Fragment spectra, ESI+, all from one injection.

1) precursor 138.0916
138.092[100.0] [C8H12NO+ (precursor)] 96.082[1.3] [C6H10N+ (loss of C2H2O)] 120.081[0.7] [C8H10N+ (loss of H2O)] 60.020[0.6] 57.055[0.5]
Annotation: Ion C8H12NO+, likely [M+H]+ of C8H11NO; structure open. It comes off at 0.0 min. CE 30.
Chance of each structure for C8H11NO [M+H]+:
  2-Acetyl-1-ethylpyrrole, CCn1cccc1C(C)=O 0.41
  6-methyl-1-azabicyclo[4.2.0]oct-3-en-8-one, CC12CC=CCN1C(=O)C2 0.04
  something else 0.55

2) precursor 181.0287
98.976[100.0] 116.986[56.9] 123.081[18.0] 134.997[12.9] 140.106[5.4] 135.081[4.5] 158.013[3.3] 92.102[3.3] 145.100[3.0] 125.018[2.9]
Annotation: Likely inorganic or metal-containing ion. It comes off at 0.0 min. CE 30.

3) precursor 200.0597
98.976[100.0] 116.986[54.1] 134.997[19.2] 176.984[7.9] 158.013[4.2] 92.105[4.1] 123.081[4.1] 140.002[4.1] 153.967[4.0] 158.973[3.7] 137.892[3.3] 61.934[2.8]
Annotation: Likely calcium adduct ion: CaC8H13N2Na+. It comes off at 0.0 min. CE 30.

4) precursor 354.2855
103.076[100.0] [C5H11O2+] 59.050[18.5] [C3H7O+] 92.102[11.3] 87.045[10.4] [C4H7O2+] 102.066[9.9] 83.895[9.5] 77.077[9.3] 75.922[9.0]
Annotation: Ion C17H40NO6+, likely [M+NH4]+ of C17H36O6; structure open. Class: Organooxygen compounds. It comes off at 0.0 min. CE 30.
Chance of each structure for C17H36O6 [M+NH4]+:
  CCCCOCCOCCOCOCCOCCOCCCC 0.32
  something else 0.68

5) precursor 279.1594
149.024[100.0] [C8H5O3+] 57.071[25.4] [C4H9+] 75.202[4.0] 150.574[4.0] 96.274[3.9] 77.051[3.7] 64.117[3.5] 51.116[3.3] 50.503[3.2] 66.819[3.1]
Annotation: [M+H]+ of C16H22O4; a weak lead is Dibutyl phthalate, CCCCOC(=O)c1ccccc1C(=O)OCCCC or something close to it. Class: Benzene and substituted derivatives. It comes off at 0.0 min. CE 30.
Chance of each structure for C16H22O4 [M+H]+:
  Dibutyl phthalate, CCCCOC(=O)c1ccccc1C(=O)OCCCC 0.41
  Diisobutyl phthalate, CC(C)COC(=O)c1ccccc1C(=O)OCC(C)C 0.10
  MEHP, CCCCC(CC)COC(=O)c1ccccc1C(=O)O 0.07
  Octyl hydrogen phthalate, CCCCCCCCOC(=O)c1ccccc1C(=O)O 0.05
  something else 0.37

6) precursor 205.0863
149.024[100.0] [C8H5O3+ (loss of C4H8)] 57.071[32.7] [C4H9+] 92.104[5.9] 106.149[4.2] 95.337[3.9] 60.513[3.7]
Annotation: Best ion formula, uncertain: C12H13O3+. It comes off at 0.0 min. CE 30.
Chance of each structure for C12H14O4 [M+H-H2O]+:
  Monobutyl phthalate, CCCCOC(=O)c1ccccc1C(=O)O 0.30
  something else 0.70

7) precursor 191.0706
149.024[100.0] [C8H5O3+ (loss of C3H6)] 121.102[3.4] 124.949[3.1] 58.079[2.7]
Annotation: Composition C11H11O3+; not identified further. This scan alone may not settle the call. It comes off at 0.1 min. CE 30.
Chance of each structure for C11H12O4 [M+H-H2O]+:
  2-propoxycarbonylbenzoic acid, CCCOC(=O)c1ccccc1C(=O)O 0.28
  something else 0.72

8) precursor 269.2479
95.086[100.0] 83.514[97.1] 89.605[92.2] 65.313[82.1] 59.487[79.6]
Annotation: Composition C17H33O2+; not identified further. This scan alone may not settle the call. Much of the strong signal is not assigned to this ion. The spectrum may be mixed. It comes off at 0.1 min. CE 30.

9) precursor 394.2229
209.118[100.0] [C12H17O3+] 223.026[41.7] [C10H7O6+] 144.068[41.7] 133.072[40.2] 55.926[31.8]
Annotation: [M+NH4]+ of C21H28O6; best candidate, uncertain: Bisphenol A bis(2,3-dihydroxypropyl) ether, CC(C)(c1ccc(OCC(O)CO)cc1)c1ccc(OCC(O)CO)cc1. It comes off at 0.1 min. CE 30.
Chance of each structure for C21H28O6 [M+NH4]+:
  Bisphenol A bis(2,3-dihydroxypropyl) ether, CC(C)(c1ccc(OCC(O)CO)cc1)c1ccc(OCC(O)CO)cc1 0.65
  something else 0.35

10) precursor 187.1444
145.097[100.0] [C6H13N2O2+ (loss of C3H6)] 60.082[16.5] [C3H10N+] 98.985[13.7] 123.116[11.7]
Annotation: Best ion formula, uncertain: C9H19N2O2+. This scan alone may not settle the call. The spectrum may be mixed. It comes off at 0.1 min. CE 30.

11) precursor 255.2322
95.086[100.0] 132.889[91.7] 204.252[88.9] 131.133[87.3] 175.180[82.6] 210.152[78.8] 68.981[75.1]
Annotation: Best ion formula, uncertain: C16H31O2+. Much of the strong signal is not assigned to this ion. The spectrum may be mixed. It comes off at 0.1 min. CE 30.

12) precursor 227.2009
123.081[100.0] [C8H11O+] 95.087[80.0] [C7H11+] 137.133[78.3] [C10H17+ (loss of C4H10O2)] 121.102[65.3] [C9H13+] 71.050[62.5] [C4H7O+] 219.111[58.4] 105.896[58.0] 160.973[56.7] 109.102[56.4] [C8H13+] 98.015[54.6] 51.005[46.5]
Annotation: Best ion formula, uncertain: C14H27O2+. The spectrum may be mixed. It comes off at 0.1 min. CE 30.
Chance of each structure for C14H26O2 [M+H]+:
  1-(1-ethoxyethoxymethyl)-3,3,4-trimethylcyclohexene, CCOC(C)OCC1=CC(C)(C)C(C)CC1 0.14
  3-(1-ethoxyethoxy)-3,7-dimethylocta-1,6-diene, C=CC(C)(CCC=C(C)C)OC(C)OCC 0.07
  something else 0.79

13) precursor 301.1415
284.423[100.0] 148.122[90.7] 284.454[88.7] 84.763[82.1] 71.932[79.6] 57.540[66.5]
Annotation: Composition C16H22NaO4+; not identified further. Another ion of the same compound would help confirm this. Much of the strong signal is not assigned to this ion. It comes off at 0.1 min. CE 30.

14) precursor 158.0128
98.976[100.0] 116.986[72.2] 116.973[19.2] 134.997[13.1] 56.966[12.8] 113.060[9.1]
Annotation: Likely inorganic or metal-containing ion. The spectrum may be mixed. It comes off at 0.1 min. CE 30.

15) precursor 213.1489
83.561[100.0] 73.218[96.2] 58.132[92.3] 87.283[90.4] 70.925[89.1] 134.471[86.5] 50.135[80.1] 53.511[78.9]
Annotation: Best ion formula, uncertain: C12H21O3+. This scan alone may not settle the call. Much of the strong signal is not assigned to this ion. The spectrum may be mixed. It comes off at 0.1 min. CE 30.

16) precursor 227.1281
123.081[100.0] [C8H11O+] 121.101[75.0] [C9H13+] 95.086[72.9] [C7H11+] 109.103[67.1] [C8H13+] 103.007[64.9] 63.037[51.7]
Annotation: Best ion formula, uncertain: C12H19O4+. The spectrum may be mixed. It comes off at 0.1 min. CE 30.

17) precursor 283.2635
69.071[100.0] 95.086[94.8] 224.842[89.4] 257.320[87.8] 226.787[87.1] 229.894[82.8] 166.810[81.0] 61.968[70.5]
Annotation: Composition C18H35O2+; not identified further. Much of the strong signal is not assigned to this ion. The spectrum may be mixed. It comes off at 0.1 min. CE 30.

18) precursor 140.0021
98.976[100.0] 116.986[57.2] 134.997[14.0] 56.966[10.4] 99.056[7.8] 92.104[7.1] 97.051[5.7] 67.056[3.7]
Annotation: Likely inorganic or metal-containing ion. It comes off at 0.1 min. CE 30.

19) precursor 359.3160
91.055[100.0] [C7H7+] 283.002[21.9] 85.102[20.4] [C6H13+] 59.061[17.2] 95.086[14.5] [C7H11+] 273.706[14.4]
Annotation: Best ion formula, uncertain: C21H43O4+. This scan alone may not settle the call. The spectrum may be mixed. It comes off at 0.1 min. CE 30.

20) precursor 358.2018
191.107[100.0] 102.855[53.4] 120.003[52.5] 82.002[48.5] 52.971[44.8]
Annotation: Composition C21H28NO4+; not identified further. Much of the strong signal is not assigned to this ion. It comes off at 0.1 min. CE 30.

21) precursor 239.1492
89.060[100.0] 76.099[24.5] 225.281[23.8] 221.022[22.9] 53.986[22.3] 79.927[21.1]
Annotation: Composition C10H23O6+; not identified further. This scan alone may not settle the call. Much of the strong signal is not assigned to this ion. The spectrum may be mixed. It comes off at 0.1 min. CE 30.

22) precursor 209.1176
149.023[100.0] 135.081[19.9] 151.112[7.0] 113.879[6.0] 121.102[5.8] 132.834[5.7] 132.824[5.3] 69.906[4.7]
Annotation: Composition C12H17O3+; not identified further. May be an in-source fragment. Much of the strong signal is not assigned to this ion. The spectrum may be mixed. It comes off at 0.1 min. CE 30.

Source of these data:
Source: Homo sapiens
Acquired on: Thermo Q Exactive Orbitrap
Material: melanoma cells
Strain: A375
Method: positive ion mode, C18 reversed phase
Extract: methanol
This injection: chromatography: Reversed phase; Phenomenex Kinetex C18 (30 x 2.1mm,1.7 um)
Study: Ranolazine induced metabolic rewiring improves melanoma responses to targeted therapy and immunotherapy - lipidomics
